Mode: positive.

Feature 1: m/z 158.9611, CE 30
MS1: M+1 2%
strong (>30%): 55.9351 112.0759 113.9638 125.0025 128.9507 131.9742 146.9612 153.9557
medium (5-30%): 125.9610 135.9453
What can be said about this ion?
Reads as inorganic or metal-containing ion. (p = 0.80). It comes off at 5.4 min.

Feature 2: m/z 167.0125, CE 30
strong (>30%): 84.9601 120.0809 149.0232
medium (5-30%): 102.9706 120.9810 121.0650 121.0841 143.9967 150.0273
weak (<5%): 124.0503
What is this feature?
Formula: undetermined. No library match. The spectrum may be mixed. It comes off at 5.4 min.

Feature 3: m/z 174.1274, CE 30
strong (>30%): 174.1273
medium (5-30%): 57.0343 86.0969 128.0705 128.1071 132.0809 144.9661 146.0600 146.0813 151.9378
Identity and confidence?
Ion formula probably C12H16N+. The spectrum may be mixed. It comes off at 5.4 min.

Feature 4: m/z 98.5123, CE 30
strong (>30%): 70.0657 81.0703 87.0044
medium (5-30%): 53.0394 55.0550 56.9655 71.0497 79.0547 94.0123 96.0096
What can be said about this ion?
Formula: undetermined. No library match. The spectrum may be mixed. It comes off at 5.4 min.

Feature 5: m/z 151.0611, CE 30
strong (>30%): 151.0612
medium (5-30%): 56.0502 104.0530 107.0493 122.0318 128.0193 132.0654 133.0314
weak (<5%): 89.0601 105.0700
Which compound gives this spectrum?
Ion formula probably C5H12NO2S+. What was isolated is the M+1 isotope of that ion. The spectrum may be mixed. It comes off at 5.4 min.

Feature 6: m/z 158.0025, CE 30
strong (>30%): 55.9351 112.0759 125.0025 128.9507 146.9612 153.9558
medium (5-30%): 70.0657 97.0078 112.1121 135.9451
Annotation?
Likely iron adduct ion: FeC5H10O2+. (p = 0.97) The spectrum may be mixed. It comes off at 5.4 min.

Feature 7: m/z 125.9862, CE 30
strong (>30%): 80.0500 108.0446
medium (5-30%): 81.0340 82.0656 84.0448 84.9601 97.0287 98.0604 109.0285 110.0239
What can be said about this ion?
Formula: undetermined. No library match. The spectrum may be mixed. It comes off at 5.4 min.

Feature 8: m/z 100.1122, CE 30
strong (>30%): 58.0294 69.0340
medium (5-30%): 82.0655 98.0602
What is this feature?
Ion formula probably C6H14N+. The spectrum may be mixed. It comes off at 5.4 min.

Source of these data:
Species: Mus musculus
Instrument: Thermo Q Exactive Orbitrap
Time: day 21 after surgery
Method: positive mode
Treatment: unilateral ischemia-reperfusion (UIR)
Material: kidney
Strain: C57BL/6
Run details: chromatography: Reversed phase; ACQUITY UPLC® HSS T3 column
Project: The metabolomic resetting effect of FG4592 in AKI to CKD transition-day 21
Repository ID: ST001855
